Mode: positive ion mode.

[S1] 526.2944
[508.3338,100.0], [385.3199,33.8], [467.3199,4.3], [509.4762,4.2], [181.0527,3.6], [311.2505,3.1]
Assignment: Ion formula probably C30H36N7O2+. A better scan would help confirm this. RT 406 s.

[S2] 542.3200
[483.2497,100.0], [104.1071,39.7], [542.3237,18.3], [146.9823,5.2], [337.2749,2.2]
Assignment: Likely formula C26H50NO7P ([M+Na]+, ion C26H50NNaO7P+). Likely class: Glycerophospholipids. RT 409 s.
Fragment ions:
- 104.1071 = C5H14NO+
- 146.9823 = C2H5NaO4P+
- 483.2497 = C23H41NaO7P+ loss of C3H9N
- 542.3237 = C26H50NNaO7P+ precursor

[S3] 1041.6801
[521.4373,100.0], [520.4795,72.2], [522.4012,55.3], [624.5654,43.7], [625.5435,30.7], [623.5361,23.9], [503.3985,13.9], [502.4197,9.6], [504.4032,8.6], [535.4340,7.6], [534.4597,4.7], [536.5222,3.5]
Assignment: Ion formula probably C52H101N2O14P2+. The selected precursor is its M+2 isotope peak. RT 415 s.

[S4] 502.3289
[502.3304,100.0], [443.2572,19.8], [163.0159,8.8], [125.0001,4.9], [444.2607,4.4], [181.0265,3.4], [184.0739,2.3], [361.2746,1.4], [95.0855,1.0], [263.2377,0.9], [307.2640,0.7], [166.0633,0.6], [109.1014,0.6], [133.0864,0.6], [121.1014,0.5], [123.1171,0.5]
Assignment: Probably LPC O-18:4, C26H48NO6P, as [M+H]+. RT 412 s.
Fragment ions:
- 95.0855 = C7H11+
- 125.0001 = C2H6O4P+
- 163.0159 = C5H8O4P+
- 181.0265 = C5H10O5P+
- 184.0739 = C5H15NO4P+
- 263.2377 = C18H31O+
- 361.2746 = C23H37O3+
- 443.2572 = C23H40O6P+ loss of C3H9N
- 502.3304 = C26H49NO6P+ precursor

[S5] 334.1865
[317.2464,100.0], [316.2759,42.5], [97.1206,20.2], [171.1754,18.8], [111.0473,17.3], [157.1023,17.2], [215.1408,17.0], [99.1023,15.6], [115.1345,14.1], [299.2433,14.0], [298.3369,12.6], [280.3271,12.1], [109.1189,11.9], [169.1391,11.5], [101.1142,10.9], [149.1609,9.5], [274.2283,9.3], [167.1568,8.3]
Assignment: Ion formula probably C15H28NO7+. A better scan would help confirm this. RT 402 s.

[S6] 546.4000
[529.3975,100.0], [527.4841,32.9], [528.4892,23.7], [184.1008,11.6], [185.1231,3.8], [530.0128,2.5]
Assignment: Ion formula C29H56NO8+; adduct and structure open. A better scan would help confirm this. RT 401 s.

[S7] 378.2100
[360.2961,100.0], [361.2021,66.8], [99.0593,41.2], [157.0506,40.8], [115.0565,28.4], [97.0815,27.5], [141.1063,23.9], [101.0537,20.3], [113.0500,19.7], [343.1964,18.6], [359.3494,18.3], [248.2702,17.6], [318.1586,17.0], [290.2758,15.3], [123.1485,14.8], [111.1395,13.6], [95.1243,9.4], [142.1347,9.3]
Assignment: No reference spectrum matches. No formula scored well. RT 418 s.

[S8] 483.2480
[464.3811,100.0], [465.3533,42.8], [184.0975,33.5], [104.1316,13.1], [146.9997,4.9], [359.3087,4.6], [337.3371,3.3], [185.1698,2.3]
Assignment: Ion formula probably C23H41NaO7P+. Another ion of the same compound would help confirm this. Some main peaks are unassigned, so the spectrum may be mixed. RT 413 s.

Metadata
Mass spectrometer: LTQ Velos ETD
Preparation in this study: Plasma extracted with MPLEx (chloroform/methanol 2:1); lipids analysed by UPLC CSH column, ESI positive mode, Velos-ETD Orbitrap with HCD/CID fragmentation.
Method: LC-MS/MS lipidomics, positive mode
Run type: pooled QC
Data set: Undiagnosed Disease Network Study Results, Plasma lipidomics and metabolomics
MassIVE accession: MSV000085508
